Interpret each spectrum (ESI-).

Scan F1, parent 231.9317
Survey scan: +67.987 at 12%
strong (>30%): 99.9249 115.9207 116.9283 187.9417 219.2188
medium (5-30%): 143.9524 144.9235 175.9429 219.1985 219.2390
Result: Likely inorganic or metal-containing ion. Elutes at 2.2 min. Collision energy 40.

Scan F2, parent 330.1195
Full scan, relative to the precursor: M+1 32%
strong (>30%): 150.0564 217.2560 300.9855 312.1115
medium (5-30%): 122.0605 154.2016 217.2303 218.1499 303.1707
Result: Composition C14H20NO8-; not identified further. A better scan would help confirm this. Much of the strong signal is not assigned to this ion. Elutes at 2.2 min. Collision energy 40.

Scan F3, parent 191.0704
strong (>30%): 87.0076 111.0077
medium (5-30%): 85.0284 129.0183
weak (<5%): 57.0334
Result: Formula: undetermined. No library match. The spectrum may be mixed. Elutes at 2.2 min. Collision energy 40.

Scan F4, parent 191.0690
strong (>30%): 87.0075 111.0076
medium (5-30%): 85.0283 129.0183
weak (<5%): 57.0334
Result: Formula: undetermined. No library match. The spectrum may be mixed. Elutes at 2.3 min. Collision energy 40.

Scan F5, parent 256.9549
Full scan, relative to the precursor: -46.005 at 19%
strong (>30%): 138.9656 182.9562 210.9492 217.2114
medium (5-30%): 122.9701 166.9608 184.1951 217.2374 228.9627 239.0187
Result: Likely inorganic or metal-containing ion. Elutes at 2.3 min. Collision energy 40.

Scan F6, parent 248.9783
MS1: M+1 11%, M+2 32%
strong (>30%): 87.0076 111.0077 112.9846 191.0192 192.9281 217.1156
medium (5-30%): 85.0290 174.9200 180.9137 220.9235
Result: Likely inorganic or metal-containing ion. A better scan would help confirm this. Elutes at 2.3 min. Collision energy 40.

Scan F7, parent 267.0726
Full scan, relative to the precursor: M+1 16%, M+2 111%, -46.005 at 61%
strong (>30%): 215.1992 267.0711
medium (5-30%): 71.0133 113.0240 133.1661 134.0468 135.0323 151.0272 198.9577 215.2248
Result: Formula: undetermined. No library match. Elutes at 2.3 min. Collision energy 40.

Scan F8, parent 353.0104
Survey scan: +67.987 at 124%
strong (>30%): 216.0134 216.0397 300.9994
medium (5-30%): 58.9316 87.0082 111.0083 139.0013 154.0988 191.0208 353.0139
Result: Formula: undetermined. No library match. Elutes at 2.3 min. Collision energy 40.

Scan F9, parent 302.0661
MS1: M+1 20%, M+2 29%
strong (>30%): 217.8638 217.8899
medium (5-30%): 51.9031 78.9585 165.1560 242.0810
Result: Likely inorganic or metal-containing ion. Elutes at 2.3 min. Collision energy 40.

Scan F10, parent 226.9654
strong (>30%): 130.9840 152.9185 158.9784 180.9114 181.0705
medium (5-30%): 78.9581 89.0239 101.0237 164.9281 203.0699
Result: Likely inorganic or metal-containing ion. The spectrum may be mixed. Elutes at 2.3 min. Collision energy 40.

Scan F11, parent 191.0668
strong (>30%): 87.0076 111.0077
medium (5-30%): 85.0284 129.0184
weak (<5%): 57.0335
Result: Tentative composition C6H11N2O5-. The spectrum may be mixed. Elutes at 2.3 min. Collision energy 40.
Annotated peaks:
  57.0335 = C3H5O-
  85.0284 = C4H5O2-
  87.0076 = C3H3O3-
  111.0077 = C5H3O3- loss of CH8N2O2
  129.0184 = C5H5O4- loss of CH6N2O

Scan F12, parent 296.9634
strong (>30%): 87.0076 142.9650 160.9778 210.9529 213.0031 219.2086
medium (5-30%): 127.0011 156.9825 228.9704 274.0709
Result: Likely inorganic or metal-containing ion. Elutes at 2.3 min. Collision energy 40.

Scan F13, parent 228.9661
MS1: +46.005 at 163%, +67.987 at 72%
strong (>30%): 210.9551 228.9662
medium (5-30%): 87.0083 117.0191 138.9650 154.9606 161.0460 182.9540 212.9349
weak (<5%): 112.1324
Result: Likely inorganic or metal-containing ion. Elutes at 2.3 min. Collision energy 40.

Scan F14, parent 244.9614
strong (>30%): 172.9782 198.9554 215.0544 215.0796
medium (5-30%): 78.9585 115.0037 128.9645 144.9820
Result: Likely inorganic or metal-containing ion. A better scan would help confirm this. The spectrum may be mixed. Elutes at 2.3 min. Collision energy 40.

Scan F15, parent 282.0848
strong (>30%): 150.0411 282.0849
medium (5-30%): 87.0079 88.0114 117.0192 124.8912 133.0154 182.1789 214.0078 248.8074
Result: Mass differences fit C5H8O4 to 150.0411. Formula: undetermined. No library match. The spectrum may be mixed. Elutes at 2.3 min. Collision energy 40.

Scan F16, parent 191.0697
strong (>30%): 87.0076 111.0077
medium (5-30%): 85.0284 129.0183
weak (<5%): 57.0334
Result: Formula: undetermined. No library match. The spectrum may be mixed. Elutes at 2.3 min. Collision energy 40.

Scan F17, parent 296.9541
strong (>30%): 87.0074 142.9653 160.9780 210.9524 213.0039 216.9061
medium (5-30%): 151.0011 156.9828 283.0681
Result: Likely inorganic or metal-containing ion. The spectrum may be mixed. Elutes at 2.3 min. Collision energy 40.

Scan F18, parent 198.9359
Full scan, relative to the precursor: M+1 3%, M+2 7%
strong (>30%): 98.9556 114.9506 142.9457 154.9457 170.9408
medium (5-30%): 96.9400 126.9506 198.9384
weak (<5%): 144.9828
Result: Likely inorganic or metal-containing ion. Elutes at 2.3 min. Collision energy 40.

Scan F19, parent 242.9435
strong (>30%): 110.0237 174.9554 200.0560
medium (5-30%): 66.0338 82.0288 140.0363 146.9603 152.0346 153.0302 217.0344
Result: Formula: undetermined. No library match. The spectrum may be mixed. Elutes at 2.3 min. Collision energy 40.

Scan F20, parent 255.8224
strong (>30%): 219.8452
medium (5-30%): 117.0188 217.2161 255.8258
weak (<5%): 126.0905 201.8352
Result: Likely inorganic or metal-containing ion. A better scan would help confirm this. Elutes at 2.3 min. Collision energy 40.

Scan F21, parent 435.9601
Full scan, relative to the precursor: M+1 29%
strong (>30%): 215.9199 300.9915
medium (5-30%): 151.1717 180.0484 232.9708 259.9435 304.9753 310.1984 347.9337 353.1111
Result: Likely inorganic or metal-containing ion. A better scan would help confirm this. Elutes at 2.3 min. Collision energy 40.

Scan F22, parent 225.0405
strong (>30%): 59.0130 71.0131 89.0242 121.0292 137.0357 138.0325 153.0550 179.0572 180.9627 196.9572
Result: Tentative composition C10H9O6-. A better scan would help confirm this. The spectrum may be mixed. Elutes at 2.3 min. Collision energy 40.

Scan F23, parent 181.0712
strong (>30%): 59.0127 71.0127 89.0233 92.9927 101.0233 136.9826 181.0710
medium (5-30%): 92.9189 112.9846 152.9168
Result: Composition C6H13O6-; not identified further. The spectrum may be mixed. Elutes at 2.3 min. Collision energy 40.

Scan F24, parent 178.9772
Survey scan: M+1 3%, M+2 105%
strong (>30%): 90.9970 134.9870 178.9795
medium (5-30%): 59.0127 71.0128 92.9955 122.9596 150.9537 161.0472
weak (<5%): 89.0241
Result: Mass differences fit CO2 to 134.9870. Formula: undetermined. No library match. Elutes at 2.3 min. Collision energy 40.

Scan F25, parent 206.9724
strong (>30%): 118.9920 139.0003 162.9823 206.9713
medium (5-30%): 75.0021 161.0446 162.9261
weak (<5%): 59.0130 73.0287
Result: Mass differences fit CO2 to 162.9823. Formula: undetermined. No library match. The spectrum may be mixed. Elutes at 2.3 min. Collision energy 40.

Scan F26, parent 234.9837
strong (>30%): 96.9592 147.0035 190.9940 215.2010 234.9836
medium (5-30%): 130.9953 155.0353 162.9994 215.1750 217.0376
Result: Formula: undetermined. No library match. The spectrum may be mixed. Elutes at 2.3 min. Collision energy 40.

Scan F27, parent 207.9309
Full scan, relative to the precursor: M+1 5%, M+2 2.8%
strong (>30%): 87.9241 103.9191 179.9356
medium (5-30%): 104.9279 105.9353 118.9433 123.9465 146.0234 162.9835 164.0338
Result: Likely inorganic or metal-containing ion. Elutes at 2.3 min. Collision energy 40.

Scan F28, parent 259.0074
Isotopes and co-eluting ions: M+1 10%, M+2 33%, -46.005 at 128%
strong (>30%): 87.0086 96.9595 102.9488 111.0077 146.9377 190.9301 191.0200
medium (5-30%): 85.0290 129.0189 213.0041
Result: Composition C7H8NaO9-; not identified further. This ion alone may not settle the call. Elutes at 2.3 min. Collision energy 40.

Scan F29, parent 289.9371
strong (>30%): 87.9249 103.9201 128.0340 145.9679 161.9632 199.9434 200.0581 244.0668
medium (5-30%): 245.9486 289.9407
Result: Likely inorganic or metal-containing ion. Elutes at 2.3 min. Collision energy 40.

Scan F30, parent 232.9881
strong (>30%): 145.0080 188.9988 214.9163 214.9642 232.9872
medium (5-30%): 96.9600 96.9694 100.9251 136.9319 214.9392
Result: Likely inorganic or metal-containing ion. The spectrum may be mixed. Elutes at 2.4 min. Collision energy 40.

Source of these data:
Organism or sample type: Triticum aestivum
Instrument: Thermo Q Exactive HF-X Orbitrap
Method: negative polarity, C18
Material: grain
Extract: 80% methanol
Strain: Zhengmai 7698
This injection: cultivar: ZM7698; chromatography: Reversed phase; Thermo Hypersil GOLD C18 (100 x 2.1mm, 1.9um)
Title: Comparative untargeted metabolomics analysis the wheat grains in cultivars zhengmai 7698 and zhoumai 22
